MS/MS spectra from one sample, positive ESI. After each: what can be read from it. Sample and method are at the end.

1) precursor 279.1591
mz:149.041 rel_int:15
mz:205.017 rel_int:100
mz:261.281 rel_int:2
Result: Best ion formula, uncertain: C16H23O4+. Some main peaks are unassigned, so the spectrum may be mixed. RT = 33.0 min

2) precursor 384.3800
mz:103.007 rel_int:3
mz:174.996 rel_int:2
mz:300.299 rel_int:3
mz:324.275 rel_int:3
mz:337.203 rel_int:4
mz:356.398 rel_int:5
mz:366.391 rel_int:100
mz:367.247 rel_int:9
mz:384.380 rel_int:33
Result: Best ion formula, uncertain: C24H50NO2+. Another ion of the same compound would help confirm this. Some main peaks are unassigned, so the spectrum may be mixed. RT = 30.0 min

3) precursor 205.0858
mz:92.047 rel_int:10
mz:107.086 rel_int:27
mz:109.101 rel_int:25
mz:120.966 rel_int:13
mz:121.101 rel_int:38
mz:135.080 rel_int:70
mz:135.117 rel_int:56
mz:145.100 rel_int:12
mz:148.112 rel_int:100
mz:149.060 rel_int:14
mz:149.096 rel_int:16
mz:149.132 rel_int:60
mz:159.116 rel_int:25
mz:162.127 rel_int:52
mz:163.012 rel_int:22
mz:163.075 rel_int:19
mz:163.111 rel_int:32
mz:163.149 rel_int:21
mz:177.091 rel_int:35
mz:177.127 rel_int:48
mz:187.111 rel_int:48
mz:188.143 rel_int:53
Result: Best ion formula, uncertain: C12H13O3+. The call may need more than this one scan. RT = 30.3 min

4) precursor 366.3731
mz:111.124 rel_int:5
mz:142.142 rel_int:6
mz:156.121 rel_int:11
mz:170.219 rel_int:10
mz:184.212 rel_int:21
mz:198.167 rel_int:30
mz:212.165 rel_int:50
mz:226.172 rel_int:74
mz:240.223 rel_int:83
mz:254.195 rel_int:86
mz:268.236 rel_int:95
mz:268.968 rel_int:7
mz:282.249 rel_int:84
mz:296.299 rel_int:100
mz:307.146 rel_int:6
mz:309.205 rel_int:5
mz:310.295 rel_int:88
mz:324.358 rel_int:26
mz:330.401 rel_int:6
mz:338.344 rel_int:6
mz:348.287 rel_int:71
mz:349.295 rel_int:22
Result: Composition C24H48NO+; not identified further. This scan alone may not settle the call. Some main peaks are unassigned, so the spectrum may be mixed. RT = 30.0 min

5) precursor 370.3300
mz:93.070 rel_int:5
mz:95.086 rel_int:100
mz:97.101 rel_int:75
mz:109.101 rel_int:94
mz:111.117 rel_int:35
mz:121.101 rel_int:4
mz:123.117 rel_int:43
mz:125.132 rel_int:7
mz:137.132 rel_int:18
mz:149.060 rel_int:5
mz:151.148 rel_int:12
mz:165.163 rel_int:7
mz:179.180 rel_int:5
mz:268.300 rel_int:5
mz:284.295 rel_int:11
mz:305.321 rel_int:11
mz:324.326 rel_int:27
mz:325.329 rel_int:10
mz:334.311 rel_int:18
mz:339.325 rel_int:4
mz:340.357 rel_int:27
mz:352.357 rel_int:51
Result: Tentatively Gly-C20:0, CCCCCCCCCCCCCCCCCCCC(=O)NCC(=O)O or a related isomer (C22H43NO3, [M+H]+). Estimated probability 0.54. RT = 34.0 min.
Fragment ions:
- 93.070: C7H9+
- 95.086: C7H11+
- 97.101: C7H13+
- 109.101: C8H13+
- 111.117: C8H15+
- 121.101: C9H13+
- 123.117: C9H15+
- 125.132: C9H17+
- 137.132: C10H17+
- 151.148: C11H19+
- 165.163: C12H21+
- 179.180: C13H23+
- 268.300: C18H38N+
- 284.295: C18H38NO+
- 324.326: C21H42NO+
- 334.311: C22H40NO+

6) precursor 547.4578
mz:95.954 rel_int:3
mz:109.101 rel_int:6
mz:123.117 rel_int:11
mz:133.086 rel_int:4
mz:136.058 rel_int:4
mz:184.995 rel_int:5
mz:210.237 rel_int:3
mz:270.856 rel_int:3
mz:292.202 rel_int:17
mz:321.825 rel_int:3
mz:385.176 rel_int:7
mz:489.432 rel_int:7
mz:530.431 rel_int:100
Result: Losses from the precursor: NH3 to 530.431. Formula candidates: C32H59N4O3+ (69% of fragment height). If C32H59N4O3+: fragments: 530.431 C32H56N3O3+, 292.202 C16H26N3O2+, 123.117 C9H15+, 109.101 C8H13+. RT = 34.9 min

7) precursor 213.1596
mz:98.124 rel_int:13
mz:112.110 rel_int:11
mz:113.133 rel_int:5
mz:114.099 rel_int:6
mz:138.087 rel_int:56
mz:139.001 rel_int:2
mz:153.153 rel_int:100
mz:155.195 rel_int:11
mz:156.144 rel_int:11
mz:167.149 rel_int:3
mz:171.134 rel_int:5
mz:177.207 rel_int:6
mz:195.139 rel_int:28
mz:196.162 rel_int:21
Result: Best ion formula, uncertain: C11H21N2O2+. Some main peaks are unassigned, so the spectrum may be mixed. RT = 29.3 min

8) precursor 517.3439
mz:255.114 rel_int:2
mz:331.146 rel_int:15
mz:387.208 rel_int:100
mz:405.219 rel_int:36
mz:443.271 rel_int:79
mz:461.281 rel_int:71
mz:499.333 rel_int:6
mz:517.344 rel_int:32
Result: Losses from the precursor: C4H8 to 461.281. Formula candidates: C31H50O4P+ (100% of fragment height); C33H45N2O3+ (100% of fragment height). RT = 34.5 min

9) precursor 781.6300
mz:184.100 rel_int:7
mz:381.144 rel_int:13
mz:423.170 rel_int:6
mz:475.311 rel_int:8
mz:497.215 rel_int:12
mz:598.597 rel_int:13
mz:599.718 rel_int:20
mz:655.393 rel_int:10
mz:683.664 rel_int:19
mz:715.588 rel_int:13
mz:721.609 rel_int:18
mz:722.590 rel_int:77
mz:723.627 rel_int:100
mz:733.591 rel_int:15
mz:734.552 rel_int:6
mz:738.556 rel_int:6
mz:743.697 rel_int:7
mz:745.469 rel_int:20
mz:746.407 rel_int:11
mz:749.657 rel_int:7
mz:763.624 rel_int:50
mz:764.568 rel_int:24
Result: Losses from the precursor: H2O to 763.624, C2H4O2 to 721.609. RT = 32.8 min

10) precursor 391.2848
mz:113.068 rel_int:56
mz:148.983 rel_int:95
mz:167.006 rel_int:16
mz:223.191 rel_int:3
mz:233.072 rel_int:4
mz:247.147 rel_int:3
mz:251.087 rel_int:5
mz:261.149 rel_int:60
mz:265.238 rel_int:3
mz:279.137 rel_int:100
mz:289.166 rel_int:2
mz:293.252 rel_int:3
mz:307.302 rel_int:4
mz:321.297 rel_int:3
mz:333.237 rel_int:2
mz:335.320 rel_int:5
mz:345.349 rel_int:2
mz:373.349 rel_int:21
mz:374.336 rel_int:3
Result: Best ion formula, uncertain: C24H39O4+. Some main peaks are unassigned, so the spectrum may be mixed. RT = 33.6 min

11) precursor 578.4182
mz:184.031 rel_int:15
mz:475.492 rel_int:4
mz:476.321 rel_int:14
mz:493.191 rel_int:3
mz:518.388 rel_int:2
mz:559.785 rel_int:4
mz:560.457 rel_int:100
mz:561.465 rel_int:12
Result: Composition C30H61NO7P+; not identified further. This scan alone may not settle the call. Some main peaks are unassigned, so the spectrum may be mixed. RT = 30.9 min

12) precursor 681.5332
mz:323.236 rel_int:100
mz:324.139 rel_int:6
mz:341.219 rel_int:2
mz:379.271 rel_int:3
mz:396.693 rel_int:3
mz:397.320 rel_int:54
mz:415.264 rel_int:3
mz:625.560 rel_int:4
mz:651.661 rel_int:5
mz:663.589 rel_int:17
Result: Formula candidates: C39H74N2O5P+ (71% of fragment height). RT = 32.8 min

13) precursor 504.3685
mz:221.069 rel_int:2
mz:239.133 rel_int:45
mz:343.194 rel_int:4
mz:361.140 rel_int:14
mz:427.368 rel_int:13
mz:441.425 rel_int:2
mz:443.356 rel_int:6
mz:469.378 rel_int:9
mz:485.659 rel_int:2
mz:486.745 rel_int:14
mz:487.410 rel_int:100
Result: Best ion formula, uncertain: C30H50NO5+. This scan alone may not settle the call. Some main peaks are unassigned, so the spectrum may be mixed. RT = 30.8 min

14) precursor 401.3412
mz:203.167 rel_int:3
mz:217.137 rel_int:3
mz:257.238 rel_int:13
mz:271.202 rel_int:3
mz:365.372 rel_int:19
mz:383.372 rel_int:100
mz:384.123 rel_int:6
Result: Composition C27H45O2+; not identified further. This scan alone may not settle the call. Some main peaks are unassigned, so the spectrum may be mixed. RT = 32.6 min

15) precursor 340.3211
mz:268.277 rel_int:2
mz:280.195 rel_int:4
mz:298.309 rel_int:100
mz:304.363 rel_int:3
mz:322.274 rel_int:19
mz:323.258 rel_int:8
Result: Composition C21H42NO2+; not identified further. This scan alone may not settle the call. Estimated probability 0.94. RT = 29.3 min.
Fragment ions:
- 298.309: C19H40NO+

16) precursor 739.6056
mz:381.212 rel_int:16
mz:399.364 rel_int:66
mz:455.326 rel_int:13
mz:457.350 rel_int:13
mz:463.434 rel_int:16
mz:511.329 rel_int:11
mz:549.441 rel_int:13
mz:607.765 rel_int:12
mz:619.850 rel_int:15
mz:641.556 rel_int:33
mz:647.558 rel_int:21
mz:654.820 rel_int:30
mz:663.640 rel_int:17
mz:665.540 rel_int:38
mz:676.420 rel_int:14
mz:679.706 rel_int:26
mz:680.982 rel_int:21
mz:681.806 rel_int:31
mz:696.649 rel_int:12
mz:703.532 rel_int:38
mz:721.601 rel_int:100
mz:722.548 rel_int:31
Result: Best ion formula, uncertain: C42H84NaO8+. Another ion of the same compound would help confirm this. RT = 32.5 min

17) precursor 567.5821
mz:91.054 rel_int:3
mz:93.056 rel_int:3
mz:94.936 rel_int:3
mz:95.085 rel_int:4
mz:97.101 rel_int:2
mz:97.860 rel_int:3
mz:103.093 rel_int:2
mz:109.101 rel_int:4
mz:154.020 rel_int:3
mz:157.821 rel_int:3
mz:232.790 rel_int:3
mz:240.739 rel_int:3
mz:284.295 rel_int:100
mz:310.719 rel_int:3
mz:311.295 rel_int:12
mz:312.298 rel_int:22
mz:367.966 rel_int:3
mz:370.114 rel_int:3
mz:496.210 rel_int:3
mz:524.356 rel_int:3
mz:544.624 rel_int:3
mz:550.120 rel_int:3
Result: Possibly a dimer of the ion at 284.295. Formula candidates: C36H75N2O2+ (41% of fragment height). RT = 32.3 min

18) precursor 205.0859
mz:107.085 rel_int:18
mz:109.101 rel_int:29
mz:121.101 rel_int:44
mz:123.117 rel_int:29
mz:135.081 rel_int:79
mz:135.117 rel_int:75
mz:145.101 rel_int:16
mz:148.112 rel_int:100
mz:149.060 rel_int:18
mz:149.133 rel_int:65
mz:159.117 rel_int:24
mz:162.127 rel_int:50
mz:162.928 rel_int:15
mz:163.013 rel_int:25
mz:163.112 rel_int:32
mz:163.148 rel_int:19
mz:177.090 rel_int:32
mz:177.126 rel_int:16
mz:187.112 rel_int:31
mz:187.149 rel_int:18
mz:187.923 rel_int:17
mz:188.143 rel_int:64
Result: Best ion formula, uncertain: C12H13O3+. The call may need more than this one scan. RT = 31.4 min

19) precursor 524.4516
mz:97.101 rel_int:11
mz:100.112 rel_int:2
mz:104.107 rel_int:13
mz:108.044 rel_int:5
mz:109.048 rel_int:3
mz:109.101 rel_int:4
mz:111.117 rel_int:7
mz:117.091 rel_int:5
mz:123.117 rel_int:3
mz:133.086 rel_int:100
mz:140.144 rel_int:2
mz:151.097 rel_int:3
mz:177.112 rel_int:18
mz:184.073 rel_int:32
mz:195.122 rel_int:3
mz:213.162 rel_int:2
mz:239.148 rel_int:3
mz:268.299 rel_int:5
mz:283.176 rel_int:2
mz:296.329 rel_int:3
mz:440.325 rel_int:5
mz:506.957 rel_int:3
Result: By mass alone: 111.117 C8H15+, 104.107 C5H14NO+, 97.101 C7H13+. RT = 30.1 min

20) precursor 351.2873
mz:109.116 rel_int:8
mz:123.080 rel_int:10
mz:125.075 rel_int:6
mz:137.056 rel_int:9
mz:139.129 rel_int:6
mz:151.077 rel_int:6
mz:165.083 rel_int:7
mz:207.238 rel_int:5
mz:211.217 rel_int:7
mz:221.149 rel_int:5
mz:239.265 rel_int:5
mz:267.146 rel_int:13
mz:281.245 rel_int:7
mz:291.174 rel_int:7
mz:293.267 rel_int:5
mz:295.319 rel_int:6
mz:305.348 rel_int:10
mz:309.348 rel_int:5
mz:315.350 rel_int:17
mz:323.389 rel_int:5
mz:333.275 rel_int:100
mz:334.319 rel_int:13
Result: Losses from the precursor: H2O to 333.275. RT = 34.1 min

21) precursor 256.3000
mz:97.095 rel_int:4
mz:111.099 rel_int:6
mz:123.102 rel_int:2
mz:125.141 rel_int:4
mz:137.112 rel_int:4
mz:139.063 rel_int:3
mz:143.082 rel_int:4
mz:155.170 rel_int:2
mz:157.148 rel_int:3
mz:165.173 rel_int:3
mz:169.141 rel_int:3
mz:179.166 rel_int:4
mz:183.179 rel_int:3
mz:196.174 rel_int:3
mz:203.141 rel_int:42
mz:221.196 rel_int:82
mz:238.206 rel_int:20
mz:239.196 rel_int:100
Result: Best ion formula, uncertain: C17H38N+. Some main peaks are unassigned, so the spectrum may be mixed. RT = 29.2 min

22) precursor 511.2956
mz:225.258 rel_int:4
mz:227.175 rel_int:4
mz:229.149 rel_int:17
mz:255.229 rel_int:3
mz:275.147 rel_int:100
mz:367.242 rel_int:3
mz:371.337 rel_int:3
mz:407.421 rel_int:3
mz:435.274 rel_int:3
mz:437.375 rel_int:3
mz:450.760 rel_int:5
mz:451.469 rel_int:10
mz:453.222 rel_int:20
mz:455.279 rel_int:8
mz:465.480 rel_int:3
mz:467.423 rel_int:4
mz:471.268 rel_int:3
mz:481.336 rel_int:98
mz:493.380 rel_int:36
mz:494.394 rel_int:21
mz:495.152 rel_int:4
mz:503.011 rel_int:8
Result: Composition C29H45NaO4P+; not identified further. Another ion of the same compound would help confirm this. RT = 33.4 min

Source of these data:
Organism: Homo sapiens
MS platform: LTQ Orbitrap Velos
Preparation in this study: MPLEx chloroform/methanol extraction; lipid (organic) phase analysed by LC-MS/MS on LTQ Orbitrap Velos, positive mode, HSS T3 column.
Run details: material: primary human airway epithelial cells; method: lipidomics, positive mode, LTQ Orbitrap Velos, HSS T3 column; extract: MPLEx chloroform/methanol, organic phase; treatment: mock infection; time: 36 h
Dataset: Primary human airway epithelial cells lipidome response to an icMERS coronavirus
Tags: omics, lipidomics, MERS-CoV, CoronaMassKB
